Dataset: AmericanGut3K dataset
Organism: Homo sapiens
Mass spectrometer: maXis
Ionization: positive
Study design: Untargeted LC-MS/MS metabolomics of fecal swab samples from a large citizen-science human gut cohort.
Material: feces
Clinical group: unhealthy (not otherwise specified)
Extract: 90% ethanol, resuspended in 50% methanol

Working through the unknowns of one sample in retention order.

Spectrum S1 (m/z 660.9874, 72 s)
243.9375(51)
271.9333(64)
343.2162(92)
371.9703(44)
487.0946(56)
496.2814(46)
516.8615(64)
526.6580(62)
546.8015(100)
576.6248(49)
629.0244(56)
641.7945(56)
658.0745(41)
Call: Reads as inorganic or metal-containing ion. Estimated probability 0.65.

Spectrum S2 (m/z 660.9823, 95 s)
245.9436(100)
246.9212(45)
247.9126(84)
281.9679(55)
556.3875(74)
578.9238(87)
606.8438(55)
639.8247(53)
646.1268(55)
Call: Reads as inorganic or metal-containing ion. Estimated probability 0.65.

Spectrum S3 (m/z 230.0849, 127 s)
111.0467(5)
125.0034(16)
139.0218(6)
185.0264(100) C8H9O3S+ (loss of C2H7N)
186.0324(10)
230.0862(24) precursor
Call: Tentative composition C10H16NO3S+. This spectrum alone may not be enough to confirm it. Estimated probability 0.76.

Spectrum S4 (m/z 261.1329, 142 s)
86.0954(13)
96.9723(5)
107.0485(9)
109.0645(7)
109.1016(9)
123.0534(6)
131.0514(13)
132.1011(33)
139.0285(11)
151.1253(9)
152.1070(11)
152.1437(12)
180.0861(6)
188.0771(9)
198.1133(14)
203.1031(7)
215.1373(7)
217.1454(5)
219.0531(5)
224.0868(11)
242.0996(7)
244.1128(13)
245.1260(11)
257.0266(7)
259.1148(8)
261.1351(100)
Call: Fragments with one fitting formula: 152.1070 C9H14NO+, 109.0645 C7H9O+. No confident formula. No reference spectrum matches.

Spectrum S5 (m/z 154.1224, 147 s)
93.0718(2)
95.0841(1)
109.0999(2) C8H13+ (loss of CH3NO)
110.0990(2)
119.0834(2)
126.1242(1)
136.1133(2)
137.0951(20) C9H13O+ (loss of NH3)
138.0968(1)
154.1221(100) precursor
Call: Tentatively gabapentin, NCC1(CC(=O)O)CCCCC1 (C9H17NO2, [M+H-H2O]+). This ion alone may not settle the call. Estimated probability 0.52.

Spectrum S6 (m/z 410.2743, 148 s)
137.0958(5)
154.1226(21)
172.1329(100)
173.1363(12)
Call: Ranked ion formulas (unconfirmed): C19H40NO8+, score 0.81. Under C19H40NO8+: assigned ions: 172.1329 C9H18NO2+, 154.1226 C9H16NO+, 137.0958 C9H13O+. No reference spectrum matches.

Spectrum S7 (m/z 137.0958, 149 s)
81.0696(5) C6H9+ (loss of C3H4O)
83.0861(1) C6H11+ (loss of C3H2O)
91.0547(8) C7H7+ (loss of C2H6O)
92.0554(2)
93.0691(10) C7H9+ (loss of C2H4O)
95.0486(1) C6H7O+ (loss of C3H6)
95.0842(4) C7H11+ (loss of C2H2O)
105.0433(2)
106.9650(1)
107.0828(1)
109.1013(9) C8H13+ (loss of CO)
114.0432(2)
119.0842(18) C9H11+ (loss of H2O)
120.0912(1)
125.0227(2)
137.0956(100) precursor
Call: Ion formula C9H13O+; adduct and structure open. This scan alone may not settle the call. Estimated probability 0.98.

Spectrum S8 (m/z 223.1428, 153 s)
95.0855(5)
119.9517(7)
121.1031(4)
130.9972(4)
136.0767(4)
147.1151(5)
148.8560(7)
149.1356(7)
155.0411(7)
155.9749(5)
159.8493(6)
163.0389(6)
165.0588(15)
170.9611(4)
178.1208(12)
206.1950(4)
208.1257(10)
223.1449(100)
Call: Neutral losses: CH3NO to 178.1208. Fragments with one fitting formula: 95.0855 C7H11+. No confident formula. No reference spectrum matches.

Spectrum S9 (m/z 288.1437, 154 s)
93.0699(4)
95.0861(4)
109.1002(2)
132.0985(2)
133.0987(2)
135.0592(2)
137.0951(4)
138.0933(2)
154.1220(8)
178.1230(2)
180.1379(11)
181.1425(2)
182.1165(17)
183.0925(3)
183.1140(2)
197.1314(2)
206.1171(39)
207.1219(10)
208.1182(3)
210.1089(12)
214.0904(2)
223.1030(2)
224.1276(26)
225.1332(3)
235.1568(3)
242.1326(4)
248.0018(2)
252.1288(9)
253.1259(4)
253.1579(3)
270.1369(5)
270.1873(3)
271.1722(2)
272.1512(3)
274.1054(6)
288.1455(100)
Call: Neutral losses: CH2O2 + H2O to 224.1276. Ranked ion formulas (unconfirmed): C13H22NO6+, score 0.90. The first would be C13H21NO6 as [M+H]+. Under C13H22NO6+: fragments: 224.1276 C12H18NO3+, 208.1182 C8H18NO5+, 206.1171 C12H16NO2+, 182.1165 C10H16NO2+, 180.1379 C11H18NO+, 178.1230 C11H16NO+, 154.1220 C9H16NO+, 137.0951 C9H13O+, 109.1002 C8H13+, 95.0861 C7H11+, 93.0699 C7H9+. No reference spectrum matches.

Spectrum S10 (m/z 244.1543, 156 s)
95.0848(2) C7H11+
109.1023(1)
114.0590(1)
137.0927(3)
138.1283(4) C9H16N+
166.1215(27) C10H16NO+ (loss of C2H6O3)
167.1254(2)
180.1457(1)
184.1331(2) C10H18NO2+ (loss of C2H4O2)
197.0800(1)
198.0637(1)
208.1343(7)
215.0846(2)
221.1347(1)
227.1093(2)
244.1540(100) precursor
Call: Tentative composition C12H22NO4+. Estimated probability 0.81.

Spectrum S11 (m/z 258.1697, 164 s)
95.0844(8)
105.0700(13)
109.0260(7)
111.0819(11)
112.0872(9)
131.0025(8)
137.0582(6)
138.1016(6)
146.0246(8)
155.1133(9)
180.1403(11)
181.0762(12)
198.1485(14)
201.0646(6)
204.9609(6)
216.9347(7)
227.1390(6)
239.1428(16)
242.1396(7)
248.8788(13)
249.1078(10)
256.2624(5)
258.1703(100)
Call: Tentative composition C13H24NO4+. This scan alone may not settle the call.

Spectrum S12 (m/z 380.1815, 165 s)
109.1474(5)
136.0765(12)
148.0743(7) C9H10NO+
164.0711(53)
165.0665(5)
169.0752(6) C11H9N2+
181.8856(5)
182.0816(100) C9H12NO3+
188.0686(4)
202.9916(5)
226.0745(5)
239.1028(17) C11H15N2O4+
244.0939(5)
277.1275(4)
320.1458(4)
326.9807(6)
355.1904(6)
359.1552(5)
378.1479(12)
378.2041(5)
Call: Ion formula C18H26N3O6+; adduct and structure open. Class: Polypeptides. This scan alone may not settle the call. Estimated probability 0.93.

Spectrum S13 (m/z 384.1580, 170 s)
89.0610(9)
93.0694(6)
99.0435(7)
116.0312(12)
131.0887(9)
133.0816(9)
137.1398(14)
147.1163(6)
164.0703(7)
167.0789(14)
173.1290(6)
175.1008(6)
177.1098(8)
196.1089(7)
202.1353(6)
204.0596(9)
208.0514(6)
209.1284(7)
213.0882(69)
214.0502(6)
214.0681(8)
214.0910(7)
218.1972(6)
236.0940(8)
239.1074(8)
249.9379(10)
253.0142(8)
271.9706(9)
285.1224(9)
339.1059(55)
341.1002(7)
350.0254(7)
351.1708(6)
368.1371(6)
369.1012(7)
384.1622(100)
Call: Fragments with one fitting formula: 147.1163 C11H15+, 99.0435 C5H7O2+, 93.0694 C7H9+. No confident formula. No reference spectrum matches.

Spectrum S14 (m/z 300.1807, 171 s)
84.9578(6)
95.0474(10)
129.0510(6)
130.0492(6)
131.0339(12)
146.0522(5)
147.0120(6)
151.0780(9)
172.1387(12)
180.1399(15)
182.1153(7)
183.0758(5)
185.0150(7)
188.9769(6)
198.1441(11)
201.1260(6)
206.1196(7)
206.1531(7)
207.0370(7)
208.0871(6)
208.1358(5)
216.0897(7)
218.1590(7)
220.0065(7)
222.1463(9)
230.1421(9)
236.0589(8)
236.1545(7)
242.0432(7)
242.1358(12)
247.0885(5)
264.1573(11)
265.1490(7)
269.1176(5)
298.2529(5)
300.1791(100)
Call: Tentative composition C15H26NO5+. This scan alone may not settle the call.

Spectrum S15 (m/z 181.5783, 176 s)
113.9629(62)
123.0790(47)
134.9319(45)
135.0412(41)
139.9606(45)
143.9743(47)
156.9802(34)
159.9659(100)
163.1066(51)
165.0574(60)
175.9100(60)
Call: Reads as inorganic or metal-containing ion. Estimated probability 0.65.

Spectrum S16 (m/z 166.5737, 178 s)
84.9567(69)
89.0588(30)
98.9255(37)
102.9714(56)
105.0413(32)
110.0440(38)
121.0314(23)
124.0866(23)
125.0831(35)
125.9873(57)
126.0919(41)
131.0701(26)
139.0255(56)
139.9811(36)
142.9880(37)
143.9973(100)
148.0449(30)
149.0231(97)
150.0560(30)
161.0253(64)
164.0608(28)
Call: No confident formula. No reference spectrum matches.
